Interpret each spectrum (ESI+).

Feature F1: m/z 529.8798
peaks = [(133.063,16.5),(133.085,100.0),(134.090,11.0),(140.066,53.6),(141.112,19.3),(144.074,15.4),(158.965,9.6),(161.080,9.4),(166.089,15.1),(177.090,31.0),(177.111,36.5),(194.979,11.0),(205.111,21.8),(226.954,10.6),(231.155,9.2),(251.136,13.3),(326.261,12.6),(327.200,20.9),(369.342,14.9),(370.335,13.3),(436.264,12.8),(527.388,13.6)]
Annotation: Small ions: 144.074 C5H10N3O2+. Elutes at 871 s.

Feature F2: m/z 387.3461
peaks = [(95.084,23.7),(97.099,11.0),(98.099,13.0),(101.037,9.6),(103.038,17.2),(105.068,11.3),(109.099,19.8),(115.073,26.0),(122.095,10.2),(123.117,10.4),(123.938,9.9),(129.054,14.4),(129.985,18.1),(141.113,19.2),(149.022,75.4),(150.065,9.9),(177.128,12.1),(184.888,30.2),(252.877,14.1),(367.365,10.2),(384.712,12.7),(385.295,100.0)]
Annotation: Composition C23H47O4+; not identified further. This scan alone may not settle the call. Some main peaks are unassigned, so the spectrum may be mixed. Elutes at 875 s.

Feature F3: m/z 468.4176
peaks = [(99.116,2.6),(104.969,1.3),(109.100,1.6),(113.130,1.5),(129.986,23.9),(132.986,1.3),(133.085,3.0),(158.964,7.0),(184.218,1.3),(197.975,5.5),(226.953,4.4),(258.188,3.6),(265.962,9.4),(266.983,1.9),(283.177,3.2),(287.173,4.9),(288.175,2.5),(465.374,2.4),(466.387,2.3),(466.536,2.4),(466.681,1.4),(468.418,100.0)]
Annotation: Small ions: 113.130 C8H17+, 99.116 C7H15+. Elutes at 881 s.

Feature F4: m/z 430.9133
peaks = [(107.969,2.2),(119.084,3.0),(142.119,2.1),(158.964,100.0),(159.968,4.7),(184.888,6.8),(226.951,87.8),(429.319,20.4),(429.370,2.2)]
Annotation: Likely inorganic or metal-containing ion. (p = 0.80). Elutes at 882 s.

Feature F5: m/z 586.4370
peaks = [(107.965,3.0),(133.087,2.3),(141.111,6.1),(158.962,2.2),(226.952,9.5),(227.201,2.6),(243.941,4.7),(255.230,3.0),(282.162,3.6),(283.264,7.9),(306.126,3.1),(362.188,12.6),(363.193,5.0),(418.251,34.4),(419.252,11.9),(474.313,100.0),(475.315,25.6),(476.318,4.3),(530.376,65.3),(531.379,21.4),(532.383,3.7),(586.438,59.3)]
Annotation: Likely formula C36H60NO3P ([M+H]+, ion C36H61NO3P+). Likely class: Benzene and substituted derivatives. (p = 0.81). Elutes at 897 s.
Possible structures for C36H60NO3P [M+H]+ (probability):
CCCCN(CCCC)P(=O)(Oc1ccc(C(C)(C)C)cc1C(C)(C)C)Oc1ccc(C(C)(C)C)cc1C(C)(C)C (in silico) (0.11)
CC(C)(C)c1cc(C(C)(C)C)c(OP(N)(=O)Oc2c(C(C)(C)C)cc(C(C)(C)C)cc2C(C)(C)C)c(C(C)(C)C)c1 (in silico) (0.03)
not listed (0.86)
Annotated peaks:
362.188 C20H29NO3P+
418.251 C24H37NO3P+
474.313 C28H45NO3P+
530.376 C32H53NO3P+
586.438 C36H61NO3P+ precursor

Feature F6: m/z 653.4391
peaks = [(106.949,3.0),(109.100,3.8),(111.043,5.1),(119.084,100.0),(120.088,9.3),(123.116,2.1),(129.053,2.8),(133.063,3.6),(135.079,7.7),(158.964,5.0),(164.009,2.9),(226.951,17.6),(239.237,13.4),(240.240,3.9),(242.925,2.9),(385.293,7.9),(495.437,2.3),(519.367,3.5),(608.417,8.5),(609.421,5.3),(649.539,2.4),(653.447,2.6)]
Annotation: Ion formula probably C40H61O7+. Another ion of the same compound would help confirm this. (p = 0.64). Elutes at 901 s.
Annotated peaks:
111.043 C6H7O2+
119.084 C9H11+
135.079 C9H11O+
239.237 C16H31O+
385.293 C22H41O5+

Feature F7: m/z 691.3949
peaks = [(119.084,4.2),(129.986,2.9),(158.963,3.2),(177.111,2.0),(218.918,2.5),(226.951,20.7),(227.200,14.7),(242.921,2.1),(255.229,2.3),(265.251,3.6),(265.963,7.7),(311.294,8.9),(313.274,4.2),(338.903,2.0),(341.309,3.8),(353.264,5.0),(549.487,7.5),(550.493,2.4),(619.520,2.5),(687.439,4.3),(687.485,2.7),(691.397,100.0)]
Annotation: Ion formula probably C40H60KO7+. Another ion of the same compound would help confirm this. Elutes at 902 s.

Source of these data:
Organism: Photorhabdus
MS platform: impact
Preparation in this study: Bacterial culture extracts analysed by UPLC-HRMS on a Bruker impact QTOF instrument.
Study: Xenorhabdus Photorhabdus GoetheUni
Tags: Xenorhabdus, Photorhabus
MassIVE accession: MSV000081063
